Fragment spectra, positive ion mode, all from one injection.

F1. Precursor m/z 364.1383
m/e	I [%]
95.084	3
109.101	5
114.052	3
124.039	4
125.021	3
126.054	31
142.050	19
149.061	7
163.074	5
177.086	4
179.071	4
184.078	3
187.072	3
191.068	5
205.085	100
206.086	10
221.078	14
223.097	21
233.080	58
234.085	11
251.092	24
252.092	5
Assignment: Ion C18H22NO7+, likely [M+H]+ of C18H21NO7; structure open. Confidence 0.79. Retention time: 187 s.
Chance of each structure for C18H21NO7 [M+H]+: Cc1cc(=O)c(O)c(C2(CC(=O)NCC3C=CC(=O)O3)CCOCC2)o1 (in silico) (17%) | O=C(CCCCCCC1=C(O)C(=O)C=C(O)C1=O)NC1=C(O)CCC1=O (in silico) (3%) | something else (80%)
Assigned peaks: 109.101: C8H13+ | 126.054: C6H8NO2+ | 163.074: C10H11O2+ | 191.068: C11H11O3+ | 205.085: C12H13O3+ | 221.078: C12H13O4+ | 233.080: C13H13O4+

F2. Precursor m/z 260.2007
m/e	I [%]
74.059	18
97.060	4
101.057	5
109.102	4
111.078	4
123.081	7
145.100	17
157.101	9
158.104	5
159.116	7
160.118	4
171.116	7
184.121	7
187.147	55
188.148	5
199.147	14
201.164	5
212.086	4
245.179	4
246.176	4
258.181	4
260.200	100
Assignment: Ion formula probably C17H26NO+. Confidence 0.80. Retention time: 200 s.
Assigned peaks: 74.059: C3H8NO+ | 145.100: C11H13+ | 157.101: C12H13+ | 159.116: C12H15+ | 171.116: C13H15+ | 187.147: C14H19+ | 199.147: C15H19+ | 201.164: C15H21+ | 260.200: C17H26NO+ (precursor)

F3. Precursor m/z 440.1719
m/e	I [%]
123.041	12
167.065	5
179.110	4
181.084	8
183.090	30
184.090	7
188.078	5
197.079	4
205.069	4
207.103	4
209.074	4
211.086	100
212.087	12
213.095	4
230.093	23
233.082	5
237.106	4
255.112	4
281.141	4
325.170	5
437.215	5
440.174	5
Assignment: Ion C25H22N5O3+, likely [M+H]+ of C25H21N5O3; structure open. Confidence 0.71. Retention time: 216 s.
Assigned peaks: 181.084: C10H13O3+ | 183.090: C12H11N2+ | 188.078: C5H10N5O3+ | 205.069: C9H9N4O2+ | 211.086: C13H11N2O+ | 233.082: C14H9N4+ | 325.170: C23H21N2+ | 440.174: C25H22N5O3+ (precursor)

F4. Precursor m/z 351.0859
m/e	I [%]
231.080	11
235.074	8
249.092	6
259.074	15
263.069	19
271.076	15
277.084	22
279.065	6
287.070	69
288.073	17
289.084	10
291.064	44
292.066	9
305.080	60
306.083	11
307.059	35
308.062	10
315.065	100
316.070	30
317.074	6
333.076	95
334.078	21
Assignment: Mass differences fit H2O to 333.076, 2 H2O to 315.065, CH2O2 to 305.080, CH2O2 + H2O to 287.070. Formula candidates: C20H15O6+, score 0.76; C12H19N2O8S+, score 0.24. Assuming C20H15O6+: peaks explained: 333.076 C20H13O5+, 315.065 C20H11O4+, 307.059 C18H11O5+, 305.080 C19H13O4+, 291.064 C18H11O4+, 289.084 C19H13O3+, 287.070 C19H11O3+, 279.065 C17H11O4+, 277.084 C18H13O3+, 271.076 C19H11O2+, 263.069 C17H11O3+, 259.074 C18H11O2+, 235.074 C16H11O2+, 231.080 C17H11O+. Retention time: 223 s.

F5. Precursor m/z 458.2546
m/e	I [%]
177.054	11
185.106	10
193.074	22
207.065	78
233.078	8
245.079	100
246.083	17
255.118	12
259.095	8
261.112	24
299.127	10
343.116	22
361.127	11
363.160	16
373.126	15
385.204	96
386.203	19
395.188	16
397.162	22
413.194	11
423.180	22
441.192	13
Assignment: Mass differences fit C2H7N to 413.194. Retention time: 235 s.

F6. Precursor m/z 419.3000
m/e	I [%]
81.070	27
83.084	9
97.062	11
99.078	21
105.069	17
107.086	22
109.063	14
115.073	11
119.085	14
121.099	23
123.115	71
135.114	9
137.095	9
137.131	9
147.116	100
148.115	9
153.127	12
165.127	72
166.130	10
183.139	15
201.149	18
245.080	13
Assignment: Low-mass fragments fit 153.127 C10H17O+, 147.116 C11H15+, 119.085 C9H11+, 107.086 C8H11+, 105.069 C8H9+, 83.084 C6H11+, 81.070 C6H9+. Retention time: 237 s.

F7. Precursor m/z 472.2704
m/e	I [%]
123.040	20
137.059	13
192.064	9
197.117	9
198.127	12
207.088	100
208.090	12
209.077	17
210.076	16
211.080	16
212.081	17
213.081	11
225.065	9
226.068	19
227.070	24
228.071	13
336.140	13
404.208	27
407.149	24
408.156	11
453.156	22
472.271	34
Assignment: Composition C28H34N5O2+; not identified further. This scan alone may not settle the call. Retention time: 241 s.

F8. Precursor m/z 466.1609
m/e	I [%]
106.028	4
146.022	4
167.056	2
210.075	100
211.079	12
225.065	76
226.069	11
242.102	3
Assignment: Formula candidates: C24H24N3O7+, score 0.27; C22H29NO8P+, score 0.10. Retention time: 242 s.

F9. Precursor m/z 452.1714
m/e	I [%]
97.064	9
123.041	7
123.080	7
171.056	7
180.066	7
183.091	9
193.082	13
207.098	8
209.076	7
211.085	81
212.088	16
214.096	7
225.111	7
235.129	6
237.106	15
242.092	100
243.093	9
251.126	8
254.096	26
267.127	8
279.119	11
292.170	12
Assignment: Ion formula probably C23H27NNaO7+. This ion alone may not settle the call. Retention time: 247 s.

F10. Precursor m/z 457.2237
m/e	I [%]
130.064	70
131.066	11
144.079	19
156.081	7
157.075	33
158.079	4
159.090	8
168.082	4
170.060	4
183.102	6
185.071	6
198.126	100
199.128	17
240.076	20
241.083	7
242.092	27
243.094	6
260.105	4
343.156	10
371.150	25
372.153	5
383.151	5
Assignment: Low-mass fragments fit 156.081 C11H10N+. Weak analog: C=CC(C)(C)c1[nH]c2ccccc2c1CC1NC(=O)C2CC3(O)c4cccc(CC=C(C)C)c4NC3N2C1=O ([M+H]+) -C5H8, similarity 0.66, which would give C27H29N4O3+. Retention time: 249 s.

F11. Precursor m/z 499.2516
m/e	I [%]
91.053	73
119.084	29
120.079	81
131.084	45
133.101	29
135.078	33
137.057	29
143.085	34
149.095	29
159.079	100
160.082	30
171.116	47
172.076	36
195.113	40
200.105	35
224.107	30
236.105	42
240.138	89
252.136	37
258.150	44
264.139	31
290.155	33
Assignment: Low-mass fragments fit 171.116 C13H15+, 143.085 C11H11+, 133.101 C10H13+. Retention time: 260 s.

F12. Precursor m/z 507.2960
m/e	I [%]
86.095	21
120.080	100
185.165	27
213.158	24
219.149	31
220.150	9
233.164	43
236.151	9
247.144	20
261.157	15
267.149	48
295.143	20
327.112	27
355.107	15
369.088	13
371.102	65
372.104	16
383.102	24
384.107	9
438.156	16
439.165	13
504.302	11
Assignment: Ion formula probably C29H39N4O4+. Confidence 0.52. Retention time: 293 s.
Assigned peaks: 86.095: C5H12N+ | 120.080: C8H10N+ | 185.165: C10H21N2O+ | 213.158: C11H21N2O2+ | 219.149: C13H19N2O+ | 233.164: C14H21N2O+ | 247.144: C14H19N2O2+ | 261.157: C15H21N2O2+ | 267.149: C17H19N2O+ | 295.143: C18H19N2O2+

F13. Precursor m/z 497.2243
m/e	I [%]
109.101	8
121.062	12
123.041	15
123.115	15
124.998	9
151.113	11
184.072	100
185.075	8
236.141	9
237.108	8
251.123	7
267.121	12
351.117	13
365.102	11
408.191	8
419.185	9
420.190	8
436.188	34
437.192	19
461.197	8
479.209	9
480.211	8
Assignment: Low-mass fragments fit 109.101 C8H13+. Retention time: 295 s.

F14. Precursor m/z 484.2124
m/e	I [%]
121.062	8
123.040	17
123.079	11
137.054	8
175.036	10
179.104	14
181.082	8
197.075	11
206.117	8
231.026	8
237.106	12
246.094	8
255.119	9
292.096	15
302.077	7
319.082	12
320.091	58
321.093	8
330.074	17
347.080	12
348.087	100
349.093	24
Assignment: Not annotated. Retention time: 336 s.

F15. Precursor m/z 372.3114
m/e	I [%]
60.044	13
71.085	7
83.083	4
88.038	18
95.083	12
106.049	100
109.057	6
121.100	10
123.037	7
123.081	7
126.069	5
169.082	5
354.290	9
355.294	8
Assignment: Composition C21H42NO4+; not identified further. Class: Carboxylic acids and derivatives. This scan alone may not settle the call. Confidence 0.98. Retention time: 355 s.
Assigned peaks: 60.044: C2H6NO+ | 71.085: C5H11+ | 88.038: C3H6NO2+ | 106.049: C3H8NO3+ | 121.100: C9H13+

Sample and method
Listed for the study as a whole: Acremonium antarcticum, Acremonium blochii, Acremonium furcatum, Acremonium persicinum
Acquired on: impact HD
Preparation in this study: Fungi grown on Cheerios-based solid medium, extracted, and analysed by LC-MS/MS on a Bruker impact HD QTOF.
Material: fungal culture extract
Medium: Cheerios-based medium
Data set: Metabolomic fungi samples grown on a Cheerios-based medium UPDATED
Keywords: Metabolomic, fungi, Microbes, Cheerios
